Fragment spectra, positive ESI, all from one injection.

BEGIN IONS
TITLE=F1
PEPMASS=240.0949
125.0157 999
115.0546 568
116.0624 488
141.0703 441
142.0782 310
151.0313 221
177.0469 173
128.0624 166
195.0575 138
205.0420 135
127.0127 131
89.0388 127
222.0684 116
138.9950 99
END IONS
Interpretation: Tentative composition C13H17ClNO+. The selected precursor is its M+2 isotope peak. Confidence 0.50. The spectrum may be mixed. Eluted at 6.6 min. Energy setting: 53.

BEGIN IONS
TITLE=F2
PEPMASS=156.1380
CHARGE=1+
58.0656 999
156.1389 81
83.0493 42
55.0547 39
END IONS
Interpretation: Assigned ions: 83.0493 C5H7O+, 58.0656 C3H8N+. [M+H]+ of C9H17NO, probably Triacetonamine, CC1(C)CC(=O)CC(C)(C)N1. Likely class: Piperidines. Confidence 0.86. Eluted at 6.7 min. Energy setting: 53.
Ranked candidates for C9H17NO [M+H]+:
- Triacetonamine, CC1(C)CC(=O)CC(C)(C)N1, p=86%
- other, p=14%

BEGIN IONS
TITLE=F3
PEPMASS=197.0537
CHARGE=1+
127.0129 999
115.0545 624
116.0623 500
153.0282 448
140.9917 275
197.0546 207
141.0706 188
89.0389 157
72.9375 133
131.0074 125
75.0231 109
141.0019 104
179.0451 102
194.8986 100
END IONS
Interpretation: The ion is C11H12ClO+. The selected precursor is its M+2 isotope peak. Eluted at 6.6 min. Energy setting: 53.

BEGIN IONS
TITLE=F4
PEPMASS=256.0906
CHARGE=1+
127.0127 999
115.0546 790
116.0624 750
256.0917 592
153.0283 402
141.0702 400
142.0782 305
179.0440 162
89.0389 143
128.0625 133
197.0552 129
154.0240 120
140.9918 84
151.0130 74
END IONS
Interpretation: The ion is C13H17ClNO2+. The selected precursor is its M+2 isotope peak. Confidence 0.95. Eluted at 6.6 min. Energy setting: 53.

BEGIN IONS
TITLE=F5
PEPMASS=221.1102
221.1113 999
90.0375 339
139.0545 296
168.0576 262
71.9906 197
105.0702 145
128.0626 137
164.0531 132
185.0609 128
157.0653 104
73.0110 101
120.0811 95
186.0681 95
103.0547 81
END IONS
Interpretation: Main product ions: 90.0375 C3H8NS+, 71.9906 C2H2NS+. [M+H]+ of C12H16N2S, probably Xylazine, Cc1cccc(C)c1NC1=NCCCS1. Likely class: Benzene and substituted derivatives. Confidence 0.76. Eluted at 6.6 min. Energy setting: 53.
Ranked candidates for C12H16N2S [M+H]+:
- Xylazine, Cc1cccc(C)c1NC1=NCCCS1, p=76%
- other, p=24%

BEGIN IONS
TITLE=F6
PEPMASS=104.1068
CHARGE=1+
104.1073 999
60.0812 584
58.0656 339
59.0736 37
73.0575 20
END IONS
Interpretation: Assigned ions: 60.0812 C3H10N+, 58.0656 C3H8N+. [M]+ of C5H14NO; a weak lead is Choline, C[N+](C)(C)CCO or something close to it. Likely class: Organonitrogen compounds. Confidence 0.62. Eluted at 6.6 min. Energy setting: 53.
Ranked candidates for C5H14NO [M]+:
- Choline, C[N+](C)(C)CCO, p=47%
- other, p=53%

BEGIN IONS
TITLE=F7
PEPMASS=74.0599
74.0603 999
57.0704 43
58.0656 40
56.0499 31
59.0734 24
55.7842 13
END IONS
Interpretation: C3H8NO+; most likely C3H7NO as [M+H]+. No structure assigned. Eluted at 6.6 min. Energy setting: 53.

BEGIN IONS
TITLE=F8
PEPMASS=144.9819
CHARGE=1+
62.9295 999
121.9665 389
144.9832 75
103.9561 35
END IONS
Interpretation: Likely inorganic or metal-containing ion. Confidence 0.80. Eluted at 6.6 min. Energy setting: 53.

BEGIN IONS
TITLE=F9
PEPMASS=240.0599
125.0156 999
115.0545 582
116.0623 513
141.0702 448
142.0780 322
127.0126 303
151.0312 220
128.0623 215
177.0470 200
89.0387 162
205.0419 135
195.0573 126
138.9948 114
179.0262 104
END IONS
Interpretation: Not annotated. The spectrum may be mixed. Eluted at 6.5 min. Energy setting: 53.

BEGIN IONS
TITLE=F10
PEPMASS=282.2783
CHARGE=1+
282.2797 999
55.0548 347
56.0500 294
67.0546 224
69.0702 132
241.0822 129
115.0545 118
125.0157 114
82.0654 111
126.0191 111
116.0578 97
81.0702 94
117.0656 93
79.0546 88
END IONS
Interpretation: Fragment formulas: 69.0702 C5H9+, 67.0546 C5H7+, 56.0500 C3H6N+, 55.0548 C4H7+. A weak lead: SPB 18:1;O2, C18H37NO2, [M+H-H2O]+. Confidence 0.55. Eluted at 6.7 min. Energy setting: 53.

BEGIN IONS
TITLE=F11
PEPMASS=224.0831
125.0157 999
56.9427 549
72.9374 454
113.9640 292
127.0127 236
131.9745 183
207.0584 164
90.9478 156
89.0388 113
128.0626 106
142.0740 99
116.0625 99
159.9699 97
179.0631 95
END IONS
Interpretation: Peaks explained: 207.0584 C12H12ClO+, 125.0157 C7H6Cl+. The ion is C12H15ClNO+. Some main peaks are unassigned, so the spectrum may be mixed. Eluted at 6.6 min. Energy setting: 53.

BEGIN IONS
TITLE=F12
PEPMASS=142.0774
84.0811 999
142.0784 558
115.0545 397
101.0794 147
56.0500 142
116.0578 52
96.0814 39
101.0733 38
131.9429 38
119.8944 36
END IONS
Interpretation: No confident match or formula. Eluted at 6.7 min. Energy setting: 53.

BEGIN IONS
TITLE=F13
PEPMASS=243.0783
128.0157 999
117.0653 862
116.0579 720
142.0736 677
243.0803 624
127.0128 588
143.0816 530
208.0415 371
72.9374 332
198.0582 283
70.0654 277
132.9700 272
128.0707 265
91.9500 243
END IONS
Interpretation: Neutral losses: H2O + NH3 to 208.0415, CH3NO to 198.0582. Eluted at 6.5 min. Energy setting: 53.

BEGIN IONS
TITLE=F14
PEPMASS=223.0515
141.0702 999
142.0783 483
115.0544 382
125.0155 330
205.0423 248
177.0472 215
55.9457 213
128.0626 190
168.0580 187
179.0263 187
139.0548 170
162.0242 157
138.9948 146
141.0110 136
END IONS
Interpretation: Peaks explained: 141.0702 C11H9+, 115.0544 C9H7+. C12H12ClO2+; most likely C12H11ClO2 as [M+H]+. No structure assigned. Confidence 0.88. Eluted at 6.5 min. Energy setting: 53.

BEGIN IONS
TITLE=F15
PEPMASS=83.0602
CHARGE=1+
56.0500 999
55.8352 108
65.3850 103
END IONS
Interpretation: C4H7N2+; most likely C4H6N2 as [M+H]+. No structure assigned. Likely class: Azoles. A better scan would help confirm this. Confidence 0.90. Eluted at 6.6 min. Energy setting: 53.
Ranked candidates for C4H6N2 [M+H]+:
- Fomepizole, Cc1cn[nH]c1, p=47%
- 4-methylimidazole, Cc1cnc[nH]1, p=5%
- N-methylpyrazole, Cn1cccn1, p=3%
- other, p=45%

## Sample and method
Organism or sample type: Rattus norvegicus
Mass spectrometer: Thermo Q Exactive Orbitrap
Time: 3 weeks treatment
Material: serum
Health: control (group housed)
Dose: 15 mg/kg/day
Treatment: fluoxetine
This injection: group: Control
Project: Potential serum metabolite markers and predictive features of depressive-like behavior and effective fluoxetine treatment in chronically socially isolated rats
